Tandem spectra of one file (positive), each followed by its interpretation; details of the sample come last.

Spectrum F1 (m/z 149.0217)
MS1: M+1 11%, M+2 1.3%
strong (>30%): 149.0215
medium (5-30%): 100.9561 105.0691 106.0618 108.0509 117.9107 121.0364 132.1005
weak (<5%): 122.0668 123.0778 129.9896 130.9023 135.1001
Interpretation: Ion formula C8H5O3+; adduct and structure open. A better scan would help confirm this. Elutes at 959 s. CE 9.

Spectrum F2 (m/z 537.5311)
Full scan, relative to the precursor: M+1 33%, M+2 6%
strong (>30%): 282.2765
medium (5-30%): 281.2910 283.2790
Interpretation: Tentatively N-[2-(hexadecanoylamino)ethyl]hexadecanamide, CCCCCCCCCCCCCCCC(=O)NCCNC(=O)CCCCCCCCCCCCCCC or a related isomer (C34H68N2O2, [M+H]+). Class: Fatty Acyls. Elutes at 961 s. CE 41.
Fragment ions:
281.2910: C18H37N2+
282.2765: C18H36NO+
Structure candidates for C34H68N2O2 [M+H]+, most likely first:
N-[2-(hexadecanoylamino)ethyl]hexadecanamide, CCCCCCCCCCCCCCCC(=O)NCCNC(=O)CCCCCCCCCCCCCCC 0.67
not listed 0.33

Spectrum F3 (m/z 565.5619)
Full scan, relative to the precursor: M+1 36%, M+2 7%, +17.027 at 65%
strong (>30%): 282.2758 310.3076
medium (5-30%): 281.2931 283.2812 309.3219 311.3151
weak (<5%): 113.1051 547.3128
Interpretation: Likely N-[2-(hexadecanoylamino)ethyl]octadecanamide, CCCCCCCCCCCCCCCCCC(=O)NCCNC(=O)CCCCCCCCCCCCCCC or a close isomer (C36H72N2O2, [M+H]+). Elutes at 961 s. CE 43.
Fragment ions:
281.2931: C18H37N2+
282.2758: C18H36NO+
309.3219: C20H41N2+
310.3076: C20H40NO+
Structure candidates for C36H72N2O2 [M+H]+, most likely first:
N-[2-(hexadecanoylamino)ethyl]octadecanamide, CCCCCCCCCCCCCCCCCC(=O)NCCNC(=O)CCCCCCCCCCCCCCC 0.72
not listed 0.28

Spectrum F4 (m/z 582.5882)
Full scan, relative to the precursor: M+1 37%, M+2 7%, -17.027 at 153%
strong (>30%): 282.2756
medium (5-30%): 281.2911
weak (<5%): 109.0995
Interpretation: Best ion formula, uncertain: C36H76N3O2+. Elutes at 962 s. CE 44.
Fragment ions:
281.2911: C18H37N2+
282.2756: C18H36NO+
Structure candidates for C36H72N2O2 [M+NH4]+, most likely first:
N-[2-(hexadecanoylamino)ethyl]octadecanamide, CCCCCCCCCCCCCCCCCC(=O)NCCNC(=O)CCCCCCCCCCCCCCC 0.43
not listed 0.57

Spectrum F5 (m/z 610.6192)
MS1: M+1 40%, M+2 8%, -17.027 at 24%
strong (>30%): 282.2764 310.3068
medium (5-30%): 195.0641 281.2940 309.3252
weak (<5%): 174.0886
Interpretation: Best ion formula, uncertain: C38H80N3O2+. This ion alone may not settle the call. Elutes at 962 s. CE 46.
Fragment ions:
282.2764: C18H36NO+
310.3068: C20H40NO+

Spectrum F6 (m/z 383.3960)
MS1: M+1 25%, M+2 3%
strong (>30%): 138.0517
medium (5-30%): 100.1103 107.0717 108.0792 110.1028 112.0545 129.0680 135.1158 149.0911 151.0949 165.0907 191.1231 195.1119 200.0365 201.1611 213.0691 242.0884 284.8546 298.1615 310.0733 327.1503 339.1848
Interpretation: By mass alone: 135.1158 C10H15+, 129.0680 C10H9+, 108.0792 C7H10N+, 100.1103 C6H14N+. Elutes at 962 s. CE 28.

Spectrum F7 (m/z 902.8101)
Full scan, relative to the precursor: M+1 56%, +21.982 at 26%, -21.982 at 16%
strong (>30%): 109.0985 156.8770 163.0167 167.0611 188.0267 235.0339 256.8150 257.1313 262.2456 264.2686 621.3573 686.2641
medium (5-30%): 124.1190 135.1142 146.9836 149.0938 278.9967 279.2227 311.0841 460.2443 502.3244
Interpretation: Best ion formula, uncertain: C57H108NO6+. A better scan would help confirm this. Much of the strong signal is not assigned to this ion. Elutes at 962 s. CE 70.

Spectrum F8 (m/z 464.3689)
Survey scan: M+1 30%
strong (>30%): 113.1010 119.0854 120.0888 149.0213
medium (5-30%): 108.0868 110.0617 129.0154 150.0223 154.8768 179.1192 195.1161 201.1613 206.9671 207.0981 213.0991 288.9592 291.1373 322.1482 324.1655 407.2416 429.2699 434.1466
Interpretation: Best ion formula, uncertain: C28H50NO4+. Much of the strong signal is not assigned to this ion. Elutes at 964 s. CE 35.

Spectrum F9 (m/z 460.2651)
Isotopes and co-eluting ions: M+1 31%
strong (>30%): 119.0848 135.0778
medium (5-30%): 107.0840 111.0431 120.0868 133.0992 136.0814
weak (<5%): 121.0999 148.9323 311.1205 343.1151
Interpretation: Ion formula C26H38NO6+; adduct and structure open. A better scan would help confirm this. Elutes at 965 s. CE 34.
Fragment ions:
107.0840: C8H11+
111.0431: C6H7O2+
119.0848: C9H11+
133.0992: C10H13+

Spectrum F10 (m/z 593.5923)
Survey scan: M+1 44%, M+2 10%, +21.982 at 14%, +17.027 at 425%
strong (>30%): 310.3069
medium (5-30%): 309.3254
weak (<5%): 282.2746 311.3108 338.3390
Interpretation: Tentatively CCCCCCCCCCCCCCCCCC(=O)NCCNC(=O)CCCCCCCCCCCCCCCCC or a related isomer (C38H76N2O2, [M+H]+). A better scan would help confirm this. Elutes at 966 s. CE 45.
Fragment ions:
310.3069: C20H40NO+
Structure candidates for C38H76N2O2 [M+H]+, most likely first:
CCCCCCCCCCCCCCCCCC(=O)NCCNC(=O)CCCCCCCCCCCCCCCCC 0.61
N-(2-aminoethyl)-N-octadecanoyloctadecanamide, CCCCCCCCCCCCCCCCCC(=O)N(CCN)C(=O)CCCCCCCCCCCCCCCCC 0.04
not listed 0.35

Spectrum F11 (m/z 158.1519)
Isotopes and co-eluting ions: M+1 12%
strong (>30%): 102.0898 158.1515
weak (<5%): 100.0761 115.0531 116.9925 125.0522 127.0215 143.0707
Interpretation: Ion C9H20NO+, likely [M+H]+ of C9H19NO; structure open. A better scan would help confirm this. Elutes at 966 s. CE 10.
Fragment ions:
102.0898: C5H12NO+ (loss of C4H8)
158.1515: C9H20NO+ (precursor)
Structure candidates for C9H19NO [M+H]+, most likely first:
N-(2-methylpropyl)pentanamide, CCCCC(=O)NCC(C)C 0.05
N,N-dibutylformamide, CCCCN(C=O)CCCC 0.03
3-methyl-N-(2-methylpropyl)butanamide, CC(C)CNC(=O)CC(C)C 0.03
not listed 0.89

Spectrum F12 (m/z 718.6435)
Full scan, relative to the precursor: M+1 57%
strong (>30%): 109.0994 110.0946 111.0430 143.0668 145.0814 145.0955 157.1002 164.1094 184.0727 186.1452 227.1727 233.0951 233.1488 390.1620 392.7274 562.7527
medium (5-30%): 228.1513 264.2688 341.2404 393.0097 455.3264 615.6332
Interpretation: By mass alone: 157.1002 C12H13+, 145.0955 C6H13N2O2+, 111.0430 C6H7O2+, 110.0946 C7H12N+, 109.0994 C8H13+. Elutes at 966 s. CE 55.

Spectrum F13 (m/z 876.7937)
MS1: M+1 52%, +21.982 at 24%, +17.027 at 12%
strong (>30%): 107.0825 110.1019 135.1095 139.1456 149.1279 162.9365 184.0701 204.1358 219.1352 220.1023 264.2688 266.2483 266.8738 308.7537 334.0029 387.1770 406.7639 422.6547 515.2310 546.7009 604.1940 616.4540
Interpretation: By mass alone: 139.1456 C10H19+. Elutes at 967 s. CE 68.

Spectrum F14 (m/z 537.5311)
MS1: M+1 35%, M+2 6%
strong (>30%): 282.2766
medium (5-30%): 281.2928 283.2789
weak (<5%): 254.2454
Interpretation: Tentatively N-[2-(hexadecanoylamino)ethyl]hexadecanamide, CCCCCCCCCCCCCCCC(=O)NCCNC(=O)CCCCCCCCCCCCCCC or a related isomer (C34H68N2O2, [M+H]+). Class: Fatty Acyls. Elutes at 969 s. CE 41.
Fragment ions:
281.2928: C18H37N2+
282.2766: C18H36NO+
Structure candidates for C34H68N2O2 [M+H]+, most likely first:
N-[2-(hexadecanoylamino)ethyl]hexadecanamide, CCCCCCCCCCCCCCCC(=O)NCCNC(=O)CCCCCCCCCCCCCCC 0.67
not listed 0.33

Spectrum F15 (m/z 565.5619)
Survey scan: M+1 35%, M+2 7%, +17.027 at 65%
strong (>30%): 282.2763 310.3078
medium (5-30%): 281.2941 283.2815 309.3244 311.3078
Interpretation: Likely N-[2-(hexadecanoylamino)ethyl]octadecanamide, CCCCCCCCCCCCCCCCCC(=O)NCCNC(=O)CCCCCCCCCCCCCCC or a close isomer (C36H72N2O2, [M+H]+). Elutes at 969 s. CE 43.
Fragment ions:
282.2763: C18H36NO+
309.3244: C20H41N2+
310.3078: C20H40NO+
Structure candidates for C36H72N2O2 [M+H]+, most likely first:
N-[2-(hexadecanoylamino)ethyl]octadecanamide, CCCCCCCCCCCCCCCCCC(=O)NCCNC(=O)CCCCCCCCCCCCCCC 0.72
not listed 0.28

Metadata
Sample origin: Homo sapiens
Instrument: Agilent 6550 QTOF
Run details: method: RPLC positive mode; material: follicular fluid; sample source: Follicular fluid; fertility status: Control
Project: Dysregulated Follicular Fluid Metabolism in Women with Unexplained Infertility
